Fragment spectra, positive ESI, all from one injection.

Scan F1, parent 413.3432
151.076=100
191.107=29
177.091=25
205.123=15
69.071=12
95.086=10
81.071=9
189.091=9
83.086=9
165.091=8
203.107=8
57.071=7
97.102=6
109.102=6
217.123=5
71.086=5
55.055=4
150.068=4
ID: Fragments with one fitting formula: 109.102 C8H13+, 97.102 C7H13+, 95.086 C7H11+, 83.086 C6H11+, 81.071 C6H9+. It comes off at 504 s.

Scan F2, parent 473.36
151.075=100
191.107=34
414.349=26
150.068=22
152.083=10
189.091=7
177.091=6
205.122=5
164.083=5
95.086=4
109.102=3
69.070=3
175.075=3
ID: No confident match or formula. It comes off at 504 s.

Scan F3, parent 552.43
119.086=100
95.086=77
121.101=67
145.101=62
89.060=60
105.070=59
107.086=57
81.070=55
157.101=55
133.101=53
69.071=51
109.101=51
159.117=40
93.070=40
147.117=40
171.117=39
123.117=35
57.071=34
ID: Fragments with one fitting formula: 171.117 C13H15+, 159.117 C12H15+, 157.101 C12H13+, 145.101 C11H13+, 119.086 C9H11+, 109.101 C8H13+, 107.086 C8H11+, 105.070 C8H9+, 95.086 C7H11+, 93.070 C7H9+, 89.060 C4H9O2+, 81.070 C6H9+, 69.071 C5H9+. It comes off at 503 s.

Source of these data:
Sample origin: Euphorbiaceae
Acquired on: Q-Exactive Plus
Preparation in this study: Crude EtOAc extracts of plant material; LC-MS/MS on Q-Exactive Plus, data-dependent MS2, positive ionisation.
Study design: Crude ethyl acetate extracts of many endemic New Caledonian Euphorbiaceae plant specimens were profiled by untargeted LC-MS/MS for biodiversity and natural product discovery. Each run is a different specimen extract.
Material: plant crude extract
Extract: ethyl acetate
Method: Q-Exactive Plus, ddMS2, positive mode
Setting: New Caledonia
Project: New Caledonian Euphorbiaceae part2
